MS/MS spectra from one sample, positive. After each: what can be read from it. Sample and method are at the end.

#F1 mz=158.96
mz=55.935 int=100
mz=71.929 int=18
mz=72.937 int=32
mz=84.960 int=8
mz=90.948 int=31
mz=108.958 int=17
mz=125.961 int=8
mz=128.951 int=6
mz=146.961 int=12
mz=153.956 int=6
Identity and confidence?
Reads as inorganic or metal-containing ion. tR 32.6 min.

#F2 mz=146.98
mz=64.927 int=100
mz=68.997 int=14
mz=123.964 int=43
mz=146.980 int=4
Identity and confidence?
Reads as inorganic or metal-containing ion. tR 32.6 min.

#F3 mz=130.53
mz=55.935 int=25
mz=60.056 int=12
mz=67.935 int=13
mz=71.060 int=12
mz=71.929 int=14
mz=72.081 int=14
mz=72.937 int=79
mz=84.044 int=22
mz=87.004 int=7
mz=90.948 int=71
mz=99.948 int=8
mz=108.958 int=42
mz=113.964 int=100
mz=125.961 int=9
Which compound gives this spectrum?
Reads as inorganic or metal-containing ion. tR 32.6 min.

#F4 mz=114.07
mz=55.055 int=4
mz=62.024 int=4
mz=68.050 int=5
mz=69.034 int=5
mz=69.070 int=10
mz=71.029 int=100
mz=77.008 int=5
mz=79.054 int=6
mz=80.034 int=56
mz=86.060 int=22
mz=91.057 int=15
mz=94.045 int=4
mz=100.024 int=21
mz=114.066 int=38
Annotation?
Unassigned. tR 32.6 min.

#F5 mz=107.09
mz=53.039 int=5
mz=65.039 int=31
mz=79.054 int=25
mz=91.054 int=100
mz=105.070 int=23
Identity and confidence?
Unknown. tR 32.6 min.

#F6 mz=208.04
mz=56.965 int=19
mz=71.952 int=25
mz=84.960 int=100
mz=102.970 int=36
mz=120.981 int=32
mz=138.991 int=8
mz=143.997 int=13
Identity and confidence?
Reads as inorganic or metal-containing ion. tR 32.6 min.

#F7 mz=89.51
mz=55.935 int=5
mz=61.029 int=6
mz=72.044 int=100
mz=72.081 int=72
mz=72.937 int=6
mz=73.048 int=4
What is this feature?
Unknown. tR 32.6 min.

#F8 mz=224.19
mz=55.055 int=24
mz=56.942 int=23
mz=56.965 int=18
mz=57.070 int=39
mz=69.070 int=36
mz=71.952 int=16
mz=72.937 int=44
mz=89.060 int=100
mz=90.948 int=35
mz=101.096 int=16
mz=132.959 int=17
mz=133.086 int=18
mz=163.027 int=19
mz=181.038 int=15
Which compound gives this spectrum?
Not annotated. tR 32.7 min.

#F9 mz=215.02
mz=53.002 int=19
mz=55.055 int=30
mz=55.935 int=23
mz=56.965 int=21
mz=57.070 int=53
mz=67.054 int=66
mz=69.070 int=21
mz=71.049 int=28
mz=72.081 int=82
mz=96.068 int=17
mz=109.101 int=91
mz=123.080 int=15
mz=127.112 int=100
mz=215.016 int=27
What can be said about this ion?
Small ions: 71.049 C4H7O+, 67.054 C5H7+, 55.055 C4H7+. tR 32.7 min.

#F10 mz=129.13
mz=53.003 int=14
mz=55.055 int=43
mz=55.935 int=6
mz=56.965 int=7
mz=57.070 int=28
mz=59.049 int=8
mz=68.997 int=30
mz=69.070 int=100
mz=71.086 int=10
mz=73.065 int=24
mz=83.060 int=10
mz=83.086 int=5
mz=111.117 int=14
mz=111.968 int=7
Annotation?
Unassigned. tR 32.7 min.

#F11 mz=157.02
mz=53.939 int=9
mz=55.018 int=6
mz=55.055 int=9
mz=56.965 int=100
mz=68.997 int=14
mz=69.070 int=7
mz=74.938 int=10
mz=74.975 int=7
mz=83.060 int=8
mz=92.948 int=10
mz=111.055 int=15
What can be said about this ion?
Not annotated. tR 32.7 min.

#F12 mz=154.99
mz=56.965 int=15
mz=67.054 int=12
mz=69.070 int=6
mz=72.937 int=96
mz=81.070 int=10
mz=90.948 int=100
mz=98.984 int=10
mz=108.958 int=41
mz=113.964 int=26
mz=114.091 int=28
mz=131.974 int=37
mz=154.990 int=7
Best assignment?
Reads as inorganic or metal-containing ion. tR 32.7 min.

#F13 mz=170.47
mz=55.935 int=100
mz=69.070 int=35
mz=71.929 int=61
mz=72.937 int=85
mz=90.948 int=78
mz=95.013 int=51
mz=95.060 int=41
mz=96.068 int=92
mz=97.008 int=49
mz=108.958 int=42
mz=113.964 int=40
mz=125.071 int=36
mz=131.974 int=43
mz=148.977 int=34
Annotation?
No annotation. tR 32.7 min.

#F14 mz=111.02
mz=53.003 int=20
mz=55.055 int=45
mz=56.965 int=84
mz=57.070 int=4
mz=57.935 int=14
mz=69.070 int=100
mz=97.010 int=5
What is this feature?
Unknown. tR 32.8 min.

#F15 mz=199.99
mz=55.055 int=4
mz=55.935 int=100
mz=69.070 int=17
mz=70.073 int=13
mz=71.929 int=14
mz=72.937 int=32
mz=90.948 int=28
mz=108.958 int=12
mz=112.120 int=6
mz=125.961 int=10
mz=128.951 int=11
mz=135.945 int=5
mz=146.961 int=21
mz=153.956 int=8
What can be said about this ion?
Reads as inorganic or metal-containing ion. tR 32.8 min.

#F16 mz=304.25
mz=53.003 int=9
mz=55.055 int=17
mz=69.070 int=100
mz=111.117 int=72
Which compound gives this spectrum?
Small ions: 111.117 C8H15+, 69.070 C5H9+, 55.055 C4H7+. tR 32.8 min.

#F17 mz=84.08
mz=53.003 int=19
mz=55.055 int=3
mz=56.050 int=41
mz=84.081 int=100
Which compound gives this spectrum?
Small ions: 56.050 C3H6N+, 55.055 C4H7+. tR 32.8 min.

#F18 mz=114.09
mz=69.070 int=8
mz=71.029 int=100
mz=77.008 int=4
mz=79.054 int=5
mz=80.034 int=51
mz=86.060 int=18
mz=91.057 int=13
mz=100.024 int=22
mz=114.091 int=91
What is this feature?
Small ions: 86.060 C4H8NO+, 69.070 C5H9+. tR 32.8 min.

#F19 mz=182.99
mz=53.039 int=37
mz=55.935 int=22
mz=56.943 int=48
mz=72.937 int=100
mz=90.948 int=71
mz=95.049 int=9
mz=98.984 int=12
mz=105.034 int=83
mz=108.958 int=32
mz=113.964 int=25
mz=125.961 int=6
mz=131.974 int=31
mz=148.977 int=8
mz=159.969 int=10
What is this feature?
Reads as inorganic or metal-containing ion. tR 32.8 min.

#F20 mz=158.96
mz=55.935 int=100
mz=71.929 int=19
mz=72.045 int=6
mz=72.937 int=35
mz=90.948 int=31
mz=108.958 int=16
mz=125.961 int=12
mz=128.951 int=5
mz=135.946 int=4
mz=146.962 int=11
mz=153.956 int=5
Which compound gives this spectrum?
Reads as inorganic or metal-containing ion. tR 32.8 min.

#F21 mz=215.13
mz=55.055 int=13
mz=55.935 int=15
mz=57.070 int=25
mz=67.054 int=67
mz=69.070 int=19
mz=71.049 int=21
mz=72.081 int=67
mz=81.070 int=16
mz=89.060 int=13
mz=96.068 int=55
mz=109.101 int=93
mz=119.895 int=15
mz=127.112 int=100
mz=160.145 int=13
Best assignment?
Small ions: 109.101 C8H13+, 81.070 C6H9+, 72.081 C4H10N+, 69.070 C5H9+, 67.054 C5H7+, 57.070 C4H9+, 55.055 C4H7+. tR 32.8 min.

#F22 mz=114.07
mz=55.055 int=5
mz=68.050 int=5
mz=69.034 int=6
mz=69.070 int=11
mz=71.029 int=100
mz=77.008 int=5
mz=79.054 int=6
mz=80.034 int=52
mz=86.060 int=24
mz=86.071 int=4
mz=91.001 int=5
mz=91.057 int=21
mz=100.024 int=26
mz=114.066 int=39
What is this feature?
Unassigned. tR 32.8 min.

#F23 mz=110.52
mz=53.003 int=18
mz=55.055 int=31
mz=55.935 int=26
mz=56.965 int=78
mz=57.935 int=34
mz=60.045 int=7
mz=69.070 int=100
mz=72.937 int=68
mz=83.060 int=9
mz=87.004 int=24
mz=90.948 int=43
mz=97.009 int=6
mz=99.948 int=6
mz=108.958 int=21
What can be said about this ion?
Reads as inorganic or metal-containing ion. This scan alone may not settle the call. tR 32.8 min.

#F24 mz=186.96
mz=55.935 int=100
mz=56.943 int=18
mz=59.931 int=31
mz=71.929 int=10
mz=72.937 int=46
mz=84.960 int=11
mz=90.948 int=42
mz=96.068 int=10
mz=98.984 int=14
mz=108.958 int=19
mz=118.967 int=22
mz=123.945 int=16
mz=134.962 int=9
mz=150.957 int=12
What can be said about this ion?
Reads as inorganic or metal-containing ion. tR 32.8 min.

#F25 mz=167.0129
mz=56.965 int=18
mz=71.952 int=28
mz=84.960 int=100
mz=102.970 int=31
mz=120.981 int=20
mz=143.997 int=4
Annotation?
Likely calcium adduct ion: CaC5H7N2O2+. tR 32.9 min.

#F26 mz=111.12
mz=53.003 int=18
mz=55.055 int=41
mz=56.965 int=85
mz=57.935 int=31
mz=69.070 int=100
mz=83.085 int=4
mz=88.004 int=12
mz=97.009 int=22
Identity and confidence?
Unknown. tR 32.9 min.

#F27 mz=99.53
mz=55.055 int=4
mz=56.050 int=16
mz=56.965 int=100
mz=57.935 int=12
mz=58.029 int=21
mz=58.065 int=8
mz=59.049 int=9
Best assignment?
Unassigned. tR 32.9 min.

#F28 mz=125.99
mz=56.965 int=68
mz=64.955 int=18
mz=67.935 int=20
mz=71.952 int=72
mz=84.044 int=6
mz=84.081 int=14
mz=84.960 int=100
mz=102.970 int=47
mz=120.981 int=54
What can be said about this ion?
Reads as inorganic or metal-containing ion. tR 32.9 min.

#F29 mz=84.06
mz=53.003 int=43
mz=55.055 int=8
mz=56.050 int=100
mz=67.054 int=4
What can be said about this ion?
Unassigned. tR 32.9 min.

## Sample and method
MS platform: Q Exactive
Material: metabolite standard mixture 2 (amino acids, organic acids, sugars, lactones, carnitine, choline)
Run type: standard
Method: MS/MS fragmentation, positive mode
Dataset: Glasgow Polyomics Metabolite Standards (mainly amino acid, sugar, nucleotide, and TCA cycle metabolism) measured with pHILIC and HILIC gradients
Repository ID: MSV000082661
